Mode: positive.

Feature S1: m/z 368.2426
327.078 24 | 304.227 14 "C19H30NO2+ (loss of CH2O2 + H2O)" | 295.227 100 "C18H31O3+ (loss of C2H3NO2)" | 277.216 25 "C18H29O2+ (loss of C2H5NO3)" | 276.203 4 | 275.201 18 "C18H27O2+ (loss of C2H7NO3)" | 151.112 17 "C10H15O+" | 145.101 5 "C11H13+" | 133.101 4 | 131.085 7 "C10H11+" | 107.086 4 "C8H11+" | 99.080 10 "C6H11O+" | 93.070 4 "C7H9+" | 83.086 4 "C6H11+" | 81.070 8 "C6H9+" | 74.071 75 | 71.086 10 "C5H11+" | 67.054 8 "C5H7+"
Assignment: Best ion formula, uncertain: C20H34NO5+. It comes off at 5.0 min.
Chance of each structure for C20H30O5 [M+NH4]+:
- C=C1CCC2C(C)(CO)C(O)CCC2(C)C1CC(O)C1=CCOC1=O (0.07)
- CC12CCC3C(C)(CO)C(O)CCC3(C)C1CC(C1=CCOC1=O)O2 (0.04)
- none of these (0.89)

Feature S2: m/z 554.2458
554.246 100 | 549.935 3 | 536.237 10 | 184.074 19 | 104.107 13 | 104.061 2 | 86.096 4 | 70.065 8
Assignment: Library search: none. Ranked ion formulas (unconfirmed): C27H37N3NaO8+, score 0.17. By mass alone: 104.107 C5H14NO+, 86.096 C5H12N+, 70.065 C4H8N+. Commonly read as 104.107 (choline), 70.065 (proline immonium), though other structures fit. It comes off at 4.6 min.

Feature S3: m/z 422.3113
350.990 10 | 277.218 17 | 269.174 39 | 229.144 100 "C12H21O4+" | 173.117 50 "C9H17O3+" | 152.057 18 | 125.097 11 "C8H13O+" | 109.101 19 "C8H13+" | 104.989 9 | 95.086 10 "C7H11+" | 67.054 11 "C5H7+" | 57.070 9 "C4H9+"
Assignment: Ion C21H44NO7+, likely [M+NH4]+ of C21H40O7; structure open. Class: Fatty Acyls. It comes off at 4.6 min.

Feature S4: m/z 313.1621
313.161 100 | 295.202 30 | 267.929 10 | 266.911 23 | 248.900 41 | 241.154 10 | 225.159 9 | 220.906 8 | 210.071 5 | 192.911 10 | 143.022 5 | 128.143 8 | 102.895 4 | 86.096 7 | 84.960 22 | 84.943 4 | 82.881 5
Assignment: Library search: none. No formula scored well. By mass alone: 128.143 C8H18N+, 86.096 C5H12N+. Commonly read as 86.096 (leucine or isoleucine immonium), though other structures fit. It comes off at 4.4 min.

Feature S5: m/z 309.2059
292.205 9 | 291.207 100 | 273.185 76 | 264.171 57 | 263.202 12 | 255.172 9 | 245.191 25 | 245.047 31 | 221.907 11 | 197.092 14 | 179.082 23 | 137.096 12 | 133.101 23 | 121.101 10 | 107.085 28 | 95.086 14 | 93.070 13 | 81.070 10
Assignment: Best ion formula, uncertain: C18H29O4+. It comes off at 5.0 min.

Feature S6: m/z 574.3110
516.245 3 | 515.238 83 "C23H41NaO9P+ (loss of C3H9N)" | 392.247 7 | 391.245 87 "C21H36NaO5+" | 335.218 8 "C18H32NaO4+" | 333.852 2 | 184.074 3 | 146.982 14 "C2H5NaO4P+" | 104.107 100 "C5H14NO+" | 86.096 32 "C5H12N+"
Assignment: A weak lead: LPC 18:2;O2, C26H50NO9P, [M+Na]+. It comes off at 4.9 min.

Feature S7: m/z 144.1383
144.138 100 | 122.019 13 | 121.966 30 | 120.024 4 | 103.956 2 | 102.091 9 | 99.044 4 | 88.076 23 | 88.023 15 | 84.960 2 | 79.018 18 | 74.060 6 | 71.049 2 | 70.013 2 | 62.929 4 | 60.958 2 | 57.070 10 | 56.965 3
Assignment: Ion C8H18NO+, likely [M+H]+ of C8H17NO; structure open. It comes off at 4.8 min.

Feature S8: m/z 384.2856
384.285 43 "precursor" | 311.222 11 "C18H31O4+ (loss of C2H7N3)" | 293.211 36 "C18H29O3+ (loss of C2H9N3O)" | 275.201 7 "C18H27O2+" | 271.203 5 "C14H27N2O3+" | 225.196 13 "C13H25N2O+" | 195.138 4 "C12H19O2+" | 173.117 13 "C9H17O3+" | 168.174 3 | 165.127 7 "C11H17O+" | 155.107 12 "C9H15O2+" | 151.112 4 | 139.112 18 "C9H15O+" | 137.096 2 | 126.128 4 | 99.080 5 "C6H11O+" | 74.071 100 | 57.045 5 "C2H5N2+"
Assignment: Best ion formula, uncertain: C20H38N3O4+. It comes off at 4.6 min.

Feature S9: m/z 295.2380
295.238 100 "precursor" | 277.222 8 | 267.149 3 | 250.192 12 "C16H26O2+•" | 222.128 2 | 151.112 3 "C10H15O+" | 135.117 3 "C10H15+" | 125.096 1 "C8H13O+" | 120.081 28 "C8H10N+" | 109.101 3 "C8H13+" | 107.086 3 "C8H11+" | 97.101 2 "C7H13+" | 95.085 3 "C7H11+" | 93.070 4 "C7H9+" | 81.070 3 "C6H9+" | 79.054 1 "C6H7+" | 71.086 1 "C5H11+" | 67.054 5 "C5H7+"
Assignment: Best ion formula, uncertain: C17H31N2O2+. It comes off at 4.4 min.

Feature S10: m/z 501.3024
501.303 100 "precursor" | 443.509 1 | 411.270 5 | 298.676 1 | 293.210 11 | 240.196 1 "C14H26NO2+" | 181.179 1 | 151.112 1 "C10H15O+" | 139.111 1 "C9H15O+" | 113.085 1 | 86.096 5 "C5H12N+" | 84.081 15 "C5H10N+" | 72.080 1 "C4H10N+" | 70.096 1 | 70.065 2 "C4H8N+" | 64.998 1
Assignment: Best ion formula, uncertain: C22H41N6O7+. This spectrum alone may not be enough to confirm it. It comes off at 4.5 min.

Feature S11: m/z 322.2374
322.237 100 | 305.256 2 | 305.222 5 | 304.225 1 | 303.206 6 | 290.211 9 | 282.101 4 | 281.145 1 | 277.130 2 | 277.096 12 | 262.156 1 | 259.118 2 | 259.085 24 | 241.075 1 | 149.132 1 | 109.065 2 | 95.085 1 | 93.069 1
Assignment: Best ion formula, uncertain: C19H32NO3+. It comes off at 4.8 min.

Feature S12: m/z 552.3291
534.319 2 | 185.077 2 | 184.073 100 "C5H15NO4P+" | 125.000 3 | 104.107 72 "C5H14NO+" | 86.096 11 "C5H12N+" | 60.081 3
Assignment: A weak lead: LPC 18:2;O2, C26H50NO9P, [M+H]+. It comes off at 4.9 min.

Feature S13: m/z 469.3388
469.339 100 "precursor" | 451.330 24 | 434.299 4 | 369.250 5 "C18H33N4O4+" | 329.217 8 | 268.876 5 | 215.239 4 | 175.908 4 | 175.119 21 "C6H15N4O2+" | 160.823 5 | 158.093 35 "C6H12N3O2+" | 144.188 4 | 116.070 8 "C5H10NO2+" | 115.087 8 "C5H11N2O+" | 112.087 15 "C5H10N3+" | 86.097 6 "C5H12N+" | 84.081 5 "C5H10N+" | 70.065 23 "C4H8N+"
Assignment: Ion C24H45N4O5+, likely [M+H]+ of C24H44N4O5; structure open. It comes off at 4.7 min.

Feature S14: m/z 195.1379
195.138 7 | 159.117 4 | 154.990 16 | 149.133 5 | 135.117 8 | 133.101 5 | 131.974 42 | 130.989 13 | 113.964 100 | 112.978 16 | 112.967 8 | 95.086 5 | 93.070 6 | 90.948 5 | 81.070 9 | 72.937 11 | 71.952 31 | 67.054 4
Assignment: Best ion formula, uncertain: C12H19O2+. Much of the strong signal is not assigned to this ion. It comes off at 4.9 min.

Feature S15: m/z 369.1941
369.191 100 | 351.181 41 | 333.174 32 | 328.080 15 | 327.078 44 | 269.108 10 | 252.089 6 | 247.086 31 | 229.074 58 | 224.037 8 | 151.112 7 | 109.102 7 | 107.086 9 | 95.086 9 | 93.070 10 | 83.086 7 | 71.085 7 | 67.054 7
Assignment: Best ion formula, uncertain: C20H25N4O3+. It comes off at 4.9 min.

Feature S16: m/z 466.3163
448.378 41 | 430.368 27 | 430.295 34 "C26H40NO4+ (loss of 2 H2O)" | 412.357 27 | 412.285 54 "C26H38NO3+ (loss of 3 H2O)" | 394.347 33 | 355.263 43 "C24H35O2+" | 337.252 100 "C24H33O+" | 319.242 45 "C24H31+" | 213.165 13 "C16H21+" | 199.148 21 "C15H19+" | 185.132 11 "C14H17+" | 161.133 25 "C12H17+" | 159.117 27 "C12H15+" | 158.081 22 "C7H12NO3+" | 147.117 14 "C11H15+" | 109.101 10 "C8H13+" | 76.039 90 "C2H6NO2+"
Assignment: Tentatively glycohyocholic acid, CC(CCC(=O)NCC(=O)O)C1CCC2C3C(O)C(O)C4CC(O)CCC4(C)C3CCC12C (C26H43NO6, [M+H]+). It comes off at 4.8 min.
Chance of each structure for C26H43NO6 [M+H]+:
- glycohyocholic acid, CC(CCC(=O)NCC(=O)O)C1CCC2C3C(O)C(O)C4CC(O)CCC4(C)C3CCC12C (0.66)
- none of these (0.34)

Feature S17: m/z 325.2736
163.112 34 "C11H15O+" | 149.132 70 "C11H17+" | 139.112 40 "C9H15O+" | 135.117 42 "C10H15+" | 127.075 35 "C7H11O2+" | 123.117 58 "C9H15+" | 121.101 48 "C9H13+" | 111.080 32 "C7H11O+" | 109.101 67 "C8H13+" | 109.065 32 "C7H9O+" | 107.086 47 "C8H11+" | 95.086 94 "C7H11+" | 95.049 66 "C6H7O+" | 93.070 72 "C7H9+" | 83.086 76 "C6H11+" | 81.070 100 "C6H9+" | 69.070 88 "C5H9+" | 57.070 29 "C4H9+"
Assignment: Ion C20H37O3+, likely [M+H-H2O]+ of C20H38O4; structure open. It comes off at 4.7 min.

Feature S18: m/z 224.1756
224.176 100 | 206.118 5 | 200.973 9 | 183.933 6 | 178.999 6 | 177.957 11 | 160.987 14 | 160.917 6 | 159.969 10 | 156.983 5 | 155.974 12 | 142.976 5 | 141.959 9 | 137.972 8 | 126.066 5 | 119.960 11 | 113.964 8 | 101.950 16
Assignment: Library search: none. No formula scored well. By mass alone: 126.066 C5H8N3O+. It comes off at 4.6 min.

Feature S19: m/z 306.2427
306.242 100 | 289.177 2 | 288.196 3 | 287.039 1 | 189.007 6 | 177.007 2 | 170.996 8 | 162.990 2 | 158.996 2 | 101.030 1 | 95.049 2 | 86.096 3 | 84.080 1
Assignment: Best ion formula, uncertain: C19H32NO2+. It comes off at 4.4 min.

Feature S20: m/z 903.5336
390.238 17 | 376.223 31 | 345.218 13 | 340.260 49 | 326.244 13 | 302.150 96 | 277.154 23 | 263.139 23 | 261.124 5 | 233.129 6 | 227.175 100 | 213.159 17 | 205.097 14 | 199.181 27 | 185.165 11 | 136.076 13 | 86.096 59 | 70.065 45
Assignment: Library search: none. No formula scored well. By mass alone: 136.076 C8H10NO+, 86.096 C5H12N+, 70.065 C4H8N+. Commonly read as 86.096 (leucine or isoleucine immonium), 70.065 (proline immonium), though other structures fit. It comes off at 4.4 min.

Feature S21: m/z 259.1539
212.951 16 | 203.128 17 "C10H19O4+ (loss of C3H4O)" | 195.968 17 | 194.941 21 | 190.963 21 | 189.112 28 "C9H17O4+ (loss of C4H6O)" | 172.953 57 | 154.942 15 | 153.091 19 "C9H13O2+" | 147.117 17 "C11H15+" | 135.081 17 "C9H11O+" | 125.096 100 "C8H13O+" | 107.085 18 "C8H11+" | 97.101 46 "C7H13+" | 93.070 8 "C7H9+" | 83.086 22 "C6H11+" | 67.054 21 "C5H7+" | 57.034 9 "C3H5O+"
Assignment: Ion C13H23O5+, likely [M+H]+ of C13H22O5; structure open. It comes off at 4.5 min.
Chance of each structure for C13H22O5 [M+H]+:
- COC(=O)CCCCCCCC(=O)OCC1CO1 (in silico) (0.05)
- 9-[(3-methyloxiran-2-yl)methoxy]-9-oxononanoic acid, CC1OC1COC(=O)CCCCCCCC(=O)O (0.04)
- 10-(oxiran-2-ylmethoxy)-10-oxodecanoic acid, O=C(O)CCCCCCCCC(=O)OCC1CO1 (0.03)
- none of these (0.88)

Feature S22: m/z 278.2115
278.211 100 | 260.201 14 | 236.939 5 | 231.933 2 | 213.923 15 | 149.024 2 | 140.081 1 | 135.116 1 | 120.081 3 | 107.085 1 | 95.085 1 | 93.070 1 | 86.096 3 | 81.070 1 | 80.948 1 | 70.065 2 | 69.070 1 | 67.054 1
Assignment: Ion C17H28NO2+, likely [M+H]+ of C17H27NO2; structure open. It comes off at 4.4 min.

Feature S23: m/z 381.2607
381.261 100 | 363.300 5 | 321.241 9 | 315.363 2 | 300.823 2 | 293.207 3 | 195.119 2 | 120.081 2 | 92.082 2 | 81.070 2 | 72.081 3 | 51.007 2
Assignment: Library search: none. No formula scored well. Losses from the precursor: C2H4O2 to 321.241. By mass alone: 120.081 C8H10N+, 81.070 C6H9+, 72.081 C4H10N+. Commonly read as 120.081 (phenylalanine immonium), though other structures fit. It comes off at 4.9 min.

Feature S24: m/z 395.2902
395.287 21 "precursor" | 377.279 19 "C22H37N2O3+ (loss of H2O)" | 360.258 6 | 359.270 28 "C22H35N2O2+ (loss of 2 H2O)" | 330.245 31 | 303.205 8 | 285.197 8 | 245.189 9 | 227.181 4 | 195.029 5 | 151.076 5 "C9H11O2+" | 95.086 5 "C7H11+" | 93.070 5 "C7H9+" | 88.076 6 "C4H10NO+" | 87.092 44 "C4H11N2+" | 70.065 100 "C4H8N+" | 67.055 5 "C5H7+" | 58.065 6 "C3H8N+"
Assignment: Ion C22H39N2O4+, likely [M+H]+ of C22H38N2O4; structure open. It comes off at 4.8 min.

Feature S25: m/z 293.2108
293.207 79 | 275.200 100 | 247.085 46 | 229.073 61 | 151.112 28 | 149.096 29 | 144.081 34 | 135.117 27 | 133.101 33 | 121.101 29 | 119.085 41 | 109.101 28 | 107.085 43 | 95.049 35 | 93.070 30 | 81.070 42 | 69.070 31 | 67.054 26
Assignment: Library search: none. No formula scored well. Losses from the precursor: H2O to 275.200. By mass alone: 151.112 C10H15O+, 149.096 C10H13O+, 135.117 C10H15+, 133.101 C10H13+, 121.101 C9H13+, 119.085 C9H11+, 109.101 C8H13+, 107.085 C8H11+, 95.049 C6H7O+, 93.070 C7H9+, 81.070 C6H9+, 69.070 C5H9+, 67.054 C5H7+. It comes off at 4.7 min.

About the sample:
Study organism: Mammalia
Acquired on: Q Exactive
Sample metadata: method: LC-MS/MS, Q Exactive, DDA; material: in vitro digested food; extract: 50% methanol
Data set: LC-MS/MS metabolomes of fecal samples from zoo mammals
